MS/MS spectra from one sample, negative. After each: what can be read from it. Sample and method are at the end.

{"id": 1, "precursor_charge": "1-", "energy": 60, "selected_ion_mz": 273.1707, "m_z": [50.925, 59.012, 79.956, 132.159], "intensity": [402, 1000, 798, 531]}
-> Ion formula probably C14H25O5-. Some main peaks are unassigned, so the spectrum may be mixed. It comes off at 4.1 min.

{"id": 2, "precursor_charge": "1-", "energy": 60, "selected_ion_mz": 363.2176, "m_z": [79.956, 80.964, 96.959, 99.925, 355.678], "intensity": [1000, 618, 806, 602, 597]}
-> The ion is C21H31O5-. Some main peaks are unassigned, so the spectrum may be mixed. It comes off at 4.4 min.

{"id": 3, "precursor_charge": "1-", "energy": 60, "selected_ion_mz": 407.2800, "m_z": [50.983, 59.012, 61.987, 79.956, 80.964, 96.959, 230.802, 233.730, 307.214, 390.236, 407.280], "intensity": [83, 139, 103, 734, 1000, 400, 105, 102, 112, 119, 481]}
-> Ion formula probably C24H39O5-. A better scan would help confirm this. Some main peaks are unassigned, so the spectrum may be mixed. It comes off at 4.8 min.

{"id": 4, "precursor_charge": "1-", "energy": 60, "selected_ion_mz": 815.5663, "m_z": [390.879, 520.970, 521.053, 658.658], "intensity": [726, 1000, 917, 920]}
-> Ion formula probably C48H79O10-. This ion alone may not settle the call. Some main peaks are unassigned, so the spectrum may be mixed. It comes off at 4.4 min.

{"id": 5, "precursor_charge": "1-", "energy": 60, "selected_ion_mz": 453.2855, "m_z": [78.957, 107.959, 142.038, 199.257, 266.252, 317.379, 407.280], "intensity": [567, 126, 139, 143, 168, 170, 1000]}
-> The ion is C25H41O7-. Some main peaks are unassigned, so the spectrum may be mixed. It comes off at 4.9 min.

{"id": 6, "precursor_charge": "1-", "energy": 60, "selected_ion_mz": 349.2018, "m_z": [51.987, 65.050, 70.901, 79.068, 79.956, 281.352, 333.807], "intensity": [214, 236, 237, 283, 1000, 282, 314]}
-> Ion formula probably C20H29O5-. Some main peaks are unassigned, so the spectrum may be mixed. It comes off at 4.3 min.

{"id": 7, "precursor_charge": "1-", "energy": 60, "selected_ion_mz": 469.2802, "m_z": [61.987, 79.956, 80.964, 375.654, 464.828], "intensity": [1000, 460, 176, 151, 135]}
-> Ion formula probably C25H41O8-. This ion alone may not settle the call. Some main peaks are unassigned, so the spectrum may be mixed. It comes off at 4.5 min.

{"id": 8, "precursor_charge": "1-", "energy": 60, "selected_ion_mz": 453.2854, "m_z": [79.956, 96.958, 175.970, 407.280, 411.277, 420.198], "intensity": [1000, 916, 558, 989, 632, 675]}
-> The ion is C25H41O7-. Some main peaks are unassigned, so the spectrum may be mixed. It comes off at 4.5 min.

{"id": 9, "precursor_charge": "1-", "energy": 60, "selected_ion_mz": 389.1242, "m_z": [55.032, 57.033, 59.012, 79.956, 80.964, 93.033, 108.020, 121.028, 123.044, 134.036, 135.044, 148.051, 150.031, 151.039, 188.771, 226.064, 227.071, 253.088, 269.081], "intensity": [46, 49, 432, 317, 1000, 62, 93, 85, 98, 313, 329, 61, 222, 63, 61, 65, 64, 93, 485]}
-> Ion formula probably C20H21O8-. This ion alone may not settle the call. Some main peaks are unassigned, so the spectrum may be mixed. It comes off at 4.0 min.

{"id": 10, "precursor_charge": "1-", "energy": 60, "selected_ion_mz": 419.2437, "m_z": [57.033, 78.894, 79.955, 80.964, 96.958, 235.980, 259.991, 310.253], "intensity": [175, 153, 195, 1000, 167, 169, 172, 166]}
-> Ion formula probably C24H35O6-. Some main peaks are unassigned, so the spectrum may be mixed. The spectrum may be mixed. It comes off at 4.3 min.

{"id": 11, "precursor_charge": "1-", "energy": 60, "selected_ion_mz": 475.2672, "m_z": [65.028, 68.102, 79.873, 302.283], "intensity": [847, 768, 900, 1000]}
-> Ion formula probably C25H40NaO7-. This ion alone may not settle the call. Some main peaks are unassigned, so the spectrum may be mixed. It comes off at 4.9 min.

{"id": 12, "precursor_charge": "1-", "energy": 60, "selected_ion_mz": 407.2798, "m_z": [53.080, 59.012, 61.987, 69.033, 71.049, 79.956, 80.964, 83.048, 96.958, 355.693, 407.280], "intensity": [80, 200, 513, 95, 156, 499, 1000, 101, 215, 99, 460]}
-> Ion formula probably C24H39O5-. A better scan would help confirm this. Some main peaks are unassigned, so the spectrum may be mixed. It comes off at 4.1 min.

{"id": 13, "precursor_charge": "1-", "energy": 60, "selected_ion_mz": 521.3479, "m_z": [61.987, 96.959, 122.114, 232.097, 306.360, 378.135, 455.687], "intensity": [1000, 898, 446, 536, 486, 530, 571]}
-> Ion formula probably C30H49O7-. This ion alone may not settle the call. Some main peaks are unassigned, so the spectrum may be mixed. It comes off at 4.9 min.

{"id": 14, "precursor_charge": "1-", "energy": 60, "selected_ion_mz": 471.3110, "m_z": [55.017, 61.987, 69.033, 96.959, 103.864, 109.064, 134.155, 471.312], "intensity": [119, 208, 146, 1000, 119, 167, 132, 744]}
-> Ion formula probably C29H43O5-. This ion alone may not settle the call. Some main peaks are unassigned, so the spectrum may be mixed. It comes off at 4.9 min.

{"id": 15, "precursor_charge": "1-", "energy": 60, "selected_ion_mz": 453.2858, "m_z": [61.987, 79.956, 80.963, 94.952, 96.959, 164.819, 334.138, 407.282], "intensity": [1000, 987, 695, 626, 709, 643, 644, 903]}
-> Ion formula probably C25H41O7-. Some main peaks are unassigned, so the spectrum may be mixed. It comes off at 4.2 min.

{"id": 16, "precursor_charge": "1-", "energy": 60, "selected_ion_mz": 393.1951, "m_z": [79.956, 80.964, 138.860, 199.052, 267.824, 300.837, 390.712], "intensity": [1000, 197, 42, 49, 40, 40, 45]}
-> Ion formula probably C18H33O7S-. A better scan would help confirm this. It comes off at 4.2 min.

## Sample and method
Species: Rattus norvegicus
Mass spectrometer: Thermo Q Exactive Orbitrap
Preparation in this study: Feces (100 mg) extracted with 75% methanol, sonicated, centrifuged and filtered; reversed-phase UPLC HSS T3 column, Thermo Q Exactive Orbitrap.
Dose: 0.315 g/kg body weight
Treatment: Rhododendron molle extract
Health: CCl4-induced liver fibrosis
Time: 2 weeks
Material: feces
Data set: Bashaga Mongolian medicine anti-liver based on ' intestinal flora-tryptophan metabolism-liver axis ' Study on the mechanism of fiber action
